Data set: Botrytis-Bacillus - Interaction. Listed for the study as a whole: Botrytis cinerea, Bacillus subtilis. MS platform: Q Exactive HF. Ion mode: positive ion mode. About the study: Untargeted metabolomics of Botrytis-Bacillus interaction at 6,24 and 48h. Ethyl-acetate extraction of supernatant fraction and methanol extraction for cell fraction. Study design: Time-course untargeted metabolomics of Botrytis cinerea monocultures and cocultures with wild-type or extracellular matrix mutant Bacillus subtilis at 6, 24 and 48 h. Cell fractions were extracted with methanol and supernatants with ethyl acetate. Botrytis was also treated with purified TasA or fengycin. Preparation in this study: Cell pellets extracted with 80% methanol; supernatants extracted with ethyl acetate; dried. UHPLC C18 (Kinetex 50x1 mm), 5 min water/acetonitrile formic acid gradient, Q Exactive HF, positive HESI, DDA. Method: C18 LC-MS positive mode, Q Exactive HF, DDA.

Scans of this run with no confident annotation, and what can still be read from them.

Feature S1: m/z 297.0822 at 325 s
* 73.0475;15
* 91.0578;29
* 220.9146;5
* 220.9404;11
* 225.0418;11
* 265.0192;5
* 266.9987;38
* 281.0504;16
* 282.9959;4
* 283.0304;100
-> Probably not a sample metabolite as such: iron adduct ion, FeC10H25O4S+.

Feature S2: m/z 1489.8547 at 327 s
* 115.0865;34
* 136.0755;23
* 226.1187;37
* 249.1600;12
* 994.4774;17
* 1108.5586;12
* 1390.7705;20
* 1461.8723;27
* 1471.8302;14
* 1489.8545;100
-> Tentatively SNA-60-367-23, CCC(C)C1NC(=O)C(Cc2ccc(O)cc2)NC(=O)C(CCC(N)=O)NC(=O)C2CCCN2C(=O)C(C(C)C)NC(=O)C(CCC(=O)O)NC(=O)C(C(C)O)NC(=O)C(NC(=O)C(CCCN)NC(=O)C(CCC(=O)O)NC(=O)CCCCCCCCCCCCCC(C)C)Cc2ccc(cc2)OC1=O or a related isomer (C75H116N12O19, [M+H]+).
Candidates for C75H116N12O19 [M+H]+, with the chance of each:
SNA-60-367-23, CCC(C)C1NC(=O)C(Cc2ccc(O)cc2)NC(=O)C(CCC(N)=O)NC(=O)C2CCCN2C(=O)C(C(C)C)NC(=O)C(CCC(=O)O)NC(=O)C(C(C)O)NC(=O)C(NC(=O)C(CCCN)NC(=O)C(CCC(=O)O)NC(=O)CCCCCCCCCCCCCC(C)C)Cc2ccc(cc2)OC1=O, p=0.23
SNA-60-367-21, CCC(C)CCCCCCCCCCCCC(=O)NC(CCC(=O)O)C(=O)NC(CCCN)C(=O)NC1Cc2ccc(cc2)OC(=O)C(C(C)CC)NC(=O)C(Cc2ccc(O)cc2)NC(=O)C(CCC(N)=O)NC(=O)C2CCCN2C(=O)C(C(C)C)NC(=O)C(CCC(=O)O)NC(=O)C(C(C)O)NC1=O, p=0.15
other, p=0.62
Peak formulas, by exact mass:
1489.8545 = C75H117N12O19+ precursor
1390.7705 = C73H104N11O16+ (loss of C2H13NO3)
249.1600 = C14H21N2O2+
226.1187 = C10H16N3O3+
136.0755 = C8H10NO+
115.0865 = C5H11N2O+

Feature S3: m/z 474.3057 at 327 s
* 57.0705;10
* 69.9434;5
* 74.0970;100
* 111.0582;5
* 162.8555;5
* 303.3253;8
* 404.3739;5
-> Best ion formula, uncertain: C24H44NO8+. Another ion of the same compound would help confirm this.
Peak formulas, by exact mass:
74.0970 = C4H12N+
57.0705 = C4H9+

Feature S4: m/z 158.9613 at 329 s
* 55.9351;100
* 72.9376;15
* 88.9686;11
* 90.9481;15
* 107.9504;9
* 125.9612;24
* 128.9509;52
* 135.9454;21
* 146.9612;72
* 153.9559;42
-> Reads as inorganic or metal-containing ion.

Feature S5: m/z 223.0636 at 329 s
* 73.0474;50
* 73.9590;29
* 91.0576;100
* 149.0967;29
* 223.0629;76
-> Reads as metal adduct ion. A better scan would help confirm this.

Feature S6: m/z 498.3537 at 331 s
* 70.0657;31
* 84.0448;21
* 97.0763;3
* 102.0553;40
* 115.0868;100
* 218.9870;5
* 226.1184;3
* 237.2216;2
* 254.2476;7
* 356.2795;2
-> Best ion formula, uncertain: C26H48N3O6+.
Peak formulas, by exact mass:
254.2476 = C16H32NO+
115.0868 = C5H11N2O+
102.0553 = C4H8NO2+
84.0448 = C4H6NO+
70.0657 = C4H8N+

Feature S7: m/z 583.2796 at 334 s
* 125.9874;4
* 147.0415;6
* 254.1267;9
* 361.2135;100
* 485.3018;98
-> Best ion formula, uncertain: C31H45NaO7P+.
Peak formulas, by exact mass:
485.3018 = C31H42NaO3+ (loss of H3PO4)
147.0415 = C7H8NaO2+

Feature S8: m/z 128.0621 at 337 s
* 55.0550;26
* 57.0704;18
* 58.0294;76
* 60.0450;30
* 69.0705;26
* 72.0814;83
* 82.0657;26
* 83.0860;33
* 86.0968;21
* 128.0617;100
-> No formula scored well. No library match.

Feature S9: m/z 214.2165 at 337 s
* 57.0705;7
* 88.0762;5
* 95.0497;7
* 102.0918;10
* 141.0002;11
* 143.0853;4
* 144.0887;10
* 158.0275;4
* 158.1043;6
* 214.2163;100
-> Composition C13H28NO+; not identified further. A better scan would help confirm this.

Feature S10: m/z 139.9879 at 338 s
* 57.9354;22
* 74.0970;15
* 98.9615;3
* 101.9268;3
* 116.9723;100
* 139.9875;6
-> Reads as inorganic or metal-containing ion.

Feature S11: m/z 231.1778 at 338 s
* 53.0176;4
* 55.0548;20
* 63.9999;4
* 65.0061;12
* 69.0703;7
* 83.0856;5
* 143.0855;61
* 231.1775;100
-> Fragments with one fitting formula: 83.0856 C6H11+, 69.0703 C5H9+, 55.0548 C4H7+. No formula scored well. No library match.

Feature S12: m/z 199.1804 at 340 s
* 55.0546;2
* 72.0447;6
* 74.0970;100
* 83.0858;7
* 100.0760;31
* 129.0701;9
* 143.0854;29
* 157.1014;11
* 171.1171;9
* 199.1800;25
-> Tentatively 3-cyclohexyl-1,1-diethylurea, CCN(CC)C(=O)NC1CCCCC1 or a related isomer (C11H22N2O, [M+H]+). Likely class: Organic carbonic acids and derivatives.
Candidates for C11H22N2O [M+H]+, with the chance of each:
3-cyclohexyl-1,1-diethylurea, CCN(CC)C(=O)NC1CCCCC1, p=0.37
other, p=0.63
Peak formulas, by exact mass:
199.1800 = C11H23N2O+ precursor
100.0760 = C5H10NO+ (loss of C6H13N)
83.0858 = C6H11+
74.0970 = C4H12N+
72.0447 = C3H6NO+

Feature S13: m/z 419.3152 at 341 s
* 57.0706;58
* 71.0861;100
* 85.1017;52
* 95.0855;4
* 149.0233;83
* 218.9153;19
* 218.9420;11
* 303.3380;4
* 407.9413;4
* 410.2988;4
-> Likely formula C26H42O4 ([M+H]+, ion C26H43O4+). Likely class: Benzene and substituted derivatives.
Candidates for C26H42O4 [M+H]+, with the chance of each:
Diisononyl phthalate, CC(C)CCCCCCOC(=O)c1ccccc1C(=O)OCCCCCCC(C)C, p=0.30
Bis(3,5,5-trimethylhexyl) phthalate, CC(CCOC(=O)c1ccccc1C(=O)OCCC(C)CC(C)(C)C)CC(C)(C)C, p=0.05
bis(2,4-dimethylheptyl) benzene-1,2-dicarboxylate, CCCC(C)CC(C)COC(=O)c1ccccc1C(=O)OCC(C)CC(C)CCC, p=0.03
other, p=0.62
Peak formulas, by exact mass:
149.0233 = C8H5O3+
85.1017 = C6H13+
71.0861 = C5H11+
57.0706 = C4H9+

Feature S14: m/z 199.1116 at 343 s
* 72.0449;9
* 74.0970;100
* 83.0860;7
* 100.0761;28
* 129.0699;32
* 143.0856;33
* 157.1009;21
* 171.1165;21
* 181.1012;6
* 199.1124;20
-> Composition C14H15O+; not identified further.

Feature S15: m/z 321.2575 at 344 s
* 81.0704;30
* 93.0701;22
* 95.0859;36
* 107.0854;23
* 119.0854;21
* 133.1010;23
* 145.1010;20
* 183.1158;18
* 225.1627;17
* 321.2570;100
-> Best ion formula, uncertain: C24H33+. The call may need more than this one scan.
Candidates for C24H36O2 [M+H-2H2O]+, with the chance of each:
CC12CCC(O)CC1=CC(O)C1C2CCC2(C)C(C3=CCCC3)CCC12, p=0.23
CC#CC(C)(O)C1CCC2C3CC=C4CC(O)CCC4(C)C3CCC21C, p=0.05
CC12CCC(C3=CCCC3)CC1=CC(O)C1C2CCC2(C)C(O)CCC12, p=0.05
other, p=0.67
Peak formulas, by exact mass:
321.2570 = C24H33+ precursor
145.1010 = C11H13+
133.1010 = C10H13+
119.0854 = C9H11+
107.0854 = C8H11+
95.0859 = C7H11+
93.0701 = C7H9+
81.0704 = C6H9+
